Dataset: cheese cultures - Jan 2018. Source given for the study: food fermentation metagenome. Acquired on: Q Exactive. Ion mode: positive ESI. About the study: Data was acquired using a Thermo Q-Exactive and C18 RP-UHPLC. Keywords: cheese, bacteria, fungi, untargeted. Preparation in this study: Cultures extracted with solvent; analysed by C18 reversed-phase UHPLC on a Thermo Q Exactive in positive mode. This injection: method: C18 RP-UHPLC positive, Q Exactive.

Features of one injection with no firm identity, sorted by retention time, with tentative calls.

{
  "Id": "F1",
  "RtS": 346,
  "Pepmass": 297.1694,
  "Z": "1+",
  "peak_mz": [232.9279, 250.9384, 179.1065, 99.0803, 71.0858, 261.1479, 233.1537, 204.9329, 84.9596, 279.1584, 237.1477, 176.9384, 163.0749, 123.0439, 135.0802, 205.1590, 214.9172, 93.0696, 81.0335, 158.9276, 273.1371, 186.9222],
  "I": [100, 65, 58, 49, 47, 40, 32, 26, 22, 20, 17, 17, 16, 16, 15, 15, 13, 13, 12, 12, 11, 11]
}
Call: Tentative composition C16H25O5+.
Fragment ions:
- 71.0858: C5H11+
- 81.0335: C5H5O+
- 93.0696: C7H9+
- 99.0803: C6H11O+ (C10H14O4 lost)
- 123.0439: C7H7O2+ (C9H18O3 lost)
- 135.0802: C9H11O+ (C7H14O4 lost)
- 163.0749: C10H11O2+ (C6H14O3 lost)
- 179.1065: C11H15O2+ (C5H10O3 lost)
- 205.1590: C14H21O+ (C2H4O4 lost)
- 233.1537: C15H21O2+ (CH2O2 + H2O lost)
- 237.1477: C14H21O3+ (C2H4O2 lost)
- 261.1479: C16H21O3+ (2 H2O lost)
- 279.1584: C16H23O4+ (H2O lost)

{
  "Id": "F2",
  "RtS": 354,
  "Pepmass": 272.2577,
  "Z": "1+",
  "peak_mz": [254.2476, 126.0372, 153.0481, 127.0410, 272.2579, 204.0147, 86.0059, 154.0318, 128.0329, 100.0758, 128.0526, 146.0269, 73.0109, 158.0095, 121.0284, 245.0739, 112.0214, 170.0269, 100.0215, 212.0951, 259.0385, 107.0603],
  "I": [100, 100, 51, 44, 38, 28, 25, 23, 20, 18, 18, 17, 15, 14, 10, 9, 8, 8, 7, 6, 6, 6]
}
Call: Tentative composition C16H34NO2+. Much of the strong signal is not assigned to this ion.

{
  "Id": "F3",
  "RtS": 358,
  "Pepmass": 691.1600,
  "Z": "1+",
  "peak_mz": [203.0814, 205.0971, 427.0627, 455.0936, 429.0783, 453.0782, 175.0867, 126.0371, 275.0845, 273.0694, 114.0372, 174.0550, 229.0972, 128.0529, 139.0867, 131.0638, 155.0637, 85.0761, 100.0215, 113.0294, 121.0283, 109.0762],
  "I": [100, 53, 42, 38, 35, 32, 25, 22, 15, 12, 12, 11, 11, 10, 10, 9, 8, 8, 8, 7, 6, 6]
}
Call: Fragments with one fitting formula: 139.0867 C7H11N2O+, 109.0762 C6H9N2+, 85.0761 C4H9N2+.

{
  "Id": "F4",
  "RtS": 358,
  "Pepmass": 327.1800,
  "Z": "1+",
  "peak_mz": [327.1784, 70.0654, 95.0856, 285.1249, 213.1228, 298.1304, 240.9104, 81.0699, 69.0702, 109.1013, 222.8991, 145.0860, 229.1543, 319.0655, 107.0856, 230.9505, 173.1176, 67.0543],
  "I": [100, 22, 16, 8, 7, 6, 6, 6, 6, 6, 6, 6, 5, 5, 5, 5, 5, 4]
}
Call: Fragments with one fitting formula: 173.1176 C9H17O3+, 145.0860 C7H13O3+, 109.1013 C8H13+, 107.0856 C8H11+, 95.0856 C7H11+, 81.0699 C6H9+, 70.0654 C4H8N+, 69.0702 C5H9+, 67.0543 C5H7+. Often a marker: 70.0654 (proline immonium); isomers are possible.

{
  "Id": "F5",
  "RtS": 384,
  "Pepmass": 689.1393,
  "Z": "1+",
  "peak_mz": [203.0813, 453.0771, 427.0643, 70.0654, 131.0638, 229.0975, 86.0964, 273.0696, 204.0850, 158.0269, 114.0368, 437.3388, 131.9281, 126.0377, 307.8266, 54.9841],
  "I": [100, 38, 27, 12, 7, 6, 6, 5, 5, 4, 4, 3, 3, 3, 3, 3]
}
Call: Fragments with one fitting formula: 86.0964 C5H12N+, 70.0654 C4H8N+.

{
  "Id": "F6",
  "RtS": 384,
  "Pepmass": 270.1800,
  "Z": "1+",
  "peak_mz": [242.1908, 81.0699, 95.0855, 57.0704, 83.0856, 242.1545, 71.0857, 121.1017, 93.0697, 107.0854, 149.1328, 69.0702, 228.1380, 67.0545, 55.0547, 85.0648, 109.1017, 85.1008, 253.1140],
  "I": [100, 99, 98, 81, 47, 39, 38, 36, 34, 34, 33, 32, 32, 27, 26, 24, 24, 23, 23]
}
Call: Fragments with one fitting formula: 121.1017 C9H13+, 109.1017 C8H13+, 107.0854 C8H11+, 95.0855 C7H11+, 93.0697 C7H9+, 85.1008 C6H13+, 85.0648 C5H9O+, 83.0856 C6H11+, 81.0699 C6H9+, 71.0857 C5H11+, 69.0702 C5H9+, 67.0545 C5H7+, 57.0704 C4H9+, 55.0547 C4H7+.

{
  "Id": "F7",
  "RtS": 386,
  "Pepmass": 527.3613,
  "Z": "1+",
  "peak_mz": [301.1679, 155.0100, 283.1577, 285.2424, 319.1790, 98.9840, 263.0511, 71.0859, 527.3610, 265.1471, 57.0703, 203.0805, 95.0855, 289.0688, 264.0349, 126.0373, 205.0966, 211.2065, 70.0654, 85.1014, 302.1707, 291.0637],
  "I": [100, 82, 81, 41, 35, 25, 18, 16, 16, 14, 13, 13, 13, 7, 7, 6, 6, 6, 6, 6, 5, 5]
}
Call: Fragments with one fitting formula: 95.0855 C7H11+, 85.1014 C6H13+, 71.0859 C5H11+, 70.0654 C4H8N+, 57.0703 C4H9+.

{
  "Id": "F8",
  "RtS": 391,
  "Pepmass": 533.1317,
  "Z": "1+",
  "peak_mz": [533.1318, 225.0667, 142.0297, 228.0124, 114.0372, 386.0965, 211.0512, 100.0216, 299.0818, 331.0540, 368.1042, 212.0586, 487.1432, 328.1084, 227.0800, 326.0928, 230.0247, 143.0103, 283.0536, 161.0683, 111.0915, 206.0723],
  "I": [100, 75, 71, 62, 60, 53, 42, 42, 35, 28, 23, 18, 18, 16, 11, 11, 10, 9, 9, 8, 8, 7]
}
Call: Fragments with one fitting formula: 111.0915 C6H11N2+.
